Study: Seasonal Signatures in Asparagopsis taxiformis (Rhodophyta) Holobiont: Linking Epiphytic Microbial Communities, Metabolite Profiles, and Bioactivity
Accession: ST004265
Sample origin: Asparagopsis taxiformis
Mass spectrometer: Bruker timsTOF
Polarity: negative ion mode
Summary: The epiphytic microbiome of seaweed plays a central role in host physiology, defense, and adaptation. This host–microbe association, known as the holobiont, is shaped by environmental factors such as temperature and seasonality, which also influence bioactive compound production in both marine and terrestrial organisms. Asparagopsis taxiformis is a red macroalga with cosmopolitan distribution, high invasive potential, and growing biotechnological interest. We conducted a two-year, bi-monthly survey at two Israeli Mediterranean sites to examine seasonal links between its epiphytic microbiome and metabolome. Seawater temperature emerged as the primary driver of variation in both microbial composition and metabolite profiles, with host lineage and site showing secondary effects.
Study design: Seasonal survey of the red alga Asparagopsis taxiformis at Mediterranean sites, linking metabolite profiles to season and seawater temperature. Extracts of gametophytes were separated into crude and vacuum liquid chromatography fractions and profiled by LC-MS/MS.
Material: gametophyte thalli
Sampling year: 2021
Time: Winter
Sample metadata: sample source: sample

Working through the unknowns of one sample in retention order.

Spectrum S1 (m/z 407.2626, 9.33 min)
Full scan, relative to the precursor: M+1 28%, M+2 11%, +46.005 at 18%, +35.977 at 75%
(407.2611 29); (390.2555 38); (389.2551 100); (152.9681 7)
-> Ion formula probably C24H39O3S-. A better scan would help confirm this.

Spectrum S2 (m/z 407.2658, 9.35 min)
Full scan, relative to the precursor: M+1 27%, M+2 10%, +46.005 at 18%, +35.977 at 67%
(407.2643 35) = C20H39O8- precursor; (391.2566 11); (390.2598 19); (389.2552 100) = C20H37O7- loss of H2O
(152.9693 16)
-> Ion formula probably C20H39O8-. A better scan would help confirm this.

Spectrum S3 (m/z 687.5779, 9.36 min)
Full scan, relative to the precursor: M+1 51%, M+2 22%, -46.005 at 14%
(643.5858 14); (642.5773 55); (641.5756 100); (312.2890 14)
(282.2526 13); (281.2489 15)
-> Ion formula probably C40H79O8-. A better scan would help confirm this.

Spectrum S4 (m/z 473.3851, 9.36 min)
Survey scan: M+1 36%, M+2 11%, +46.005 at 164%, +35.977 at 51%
(473.3872 100) = C27H53O6- precursor; (457.3487 16); (219.0883 40) = C9H15O6-; (111.0824 19) = C7H11O-
-> Ion formula probably C27H53O6-. Another ion of the same compound would help confirm this.

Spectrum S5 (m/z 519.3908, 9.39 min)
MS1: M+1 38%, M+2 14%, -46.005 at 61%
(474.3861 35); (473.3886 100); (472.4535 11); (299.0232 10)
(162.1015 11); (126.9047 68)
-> Ion formula probably C28H55O8-. A better scan would help confirm this. Some main peaks are unassigned, so the spectrum may be mixed.

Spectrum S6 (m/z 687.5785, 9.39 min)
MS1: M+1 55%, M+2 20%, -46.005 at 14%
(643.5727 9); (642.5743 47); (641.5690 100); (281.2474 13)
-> Ion formula probably C40H79O8-. A better scan would help confirm this.

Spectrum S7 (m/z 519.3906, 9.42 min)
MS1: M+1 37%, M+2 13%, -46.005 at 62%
(475.3873 22); (474.3851 35); (473.3839 100) = C27H53O6- loss of CH2O2; (126.9051 19)
-> Composition C28H55O8-; not identified further. A better scan would help confirm this.

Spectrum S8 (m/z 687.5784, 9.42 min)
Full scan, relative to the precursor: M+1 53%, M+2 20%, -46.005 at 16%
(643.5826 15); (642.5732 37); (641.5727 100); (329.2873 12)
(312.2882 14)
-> Reads as inorganic or metal-containing ion.

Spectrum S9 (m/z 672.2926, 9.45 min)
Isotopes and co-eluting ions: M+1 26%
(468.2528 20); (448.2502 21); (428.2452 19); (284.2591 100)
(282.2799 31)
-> Tentative formulas, best first: C37H42N3O9- (100% of fragment height).

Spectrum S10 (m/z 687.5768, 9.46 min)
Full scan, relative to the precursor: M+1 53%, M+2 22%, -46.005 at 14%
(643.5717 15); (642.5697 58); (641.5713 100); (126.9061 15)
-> Reads as inorganic or metal-containing ion.

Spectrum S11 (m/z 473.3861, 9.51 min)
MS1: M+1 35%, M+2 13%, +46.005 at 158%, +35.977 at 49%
(473.3834 100) = C27H53O6- precursor; (457.3556 20) = C26H49O6- loss of CH4; (387.2758 17) = C21H39O6- loss of C6H14; (219.0850 13)
-> Ion formula probably C27H53O6-. Another ion of the same compound would help confirm this.

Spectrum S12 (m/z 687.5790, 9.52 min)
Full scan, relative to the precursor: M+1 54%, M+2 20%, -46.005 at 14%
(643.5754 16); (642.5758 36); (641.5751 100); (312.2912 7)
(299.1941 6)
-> Reads as inorganic or metal-containing ion.

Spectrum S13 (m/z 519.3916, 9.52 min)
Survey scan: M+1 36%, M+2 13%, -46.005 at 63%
(475.3926 12); (474.3826 35); (473.4128 12); (473.3857 100) = C27H53O6- loss of CH2O2
-> Composition C28H55O8-; not identified further. A better scan would help confirm this.

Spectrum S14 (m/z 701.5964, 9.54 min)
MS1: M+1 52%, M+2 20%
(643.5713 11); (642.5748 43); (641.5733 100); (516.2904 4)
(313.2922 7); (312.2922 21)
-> Losses from the precursor: C2H4O2 to 641.5733. Tentative formulas, best first: C40H82N2O5P- (48% of fragment height).

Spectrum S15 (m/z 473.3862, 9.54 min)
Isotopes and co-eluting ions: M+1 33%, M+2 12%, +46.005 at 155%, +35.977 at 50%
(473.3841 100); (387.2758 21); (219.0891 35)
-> Ion formula probably C27H53O6-. Another ion of the same compound would help confirm this.

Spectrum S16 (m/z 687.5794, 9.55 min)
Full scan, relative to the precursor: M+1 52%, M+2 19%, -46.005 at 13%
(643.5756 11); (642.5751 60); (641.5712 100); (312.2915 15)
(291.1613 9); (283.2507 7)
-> Reads as inorganic or metal-containing ion.
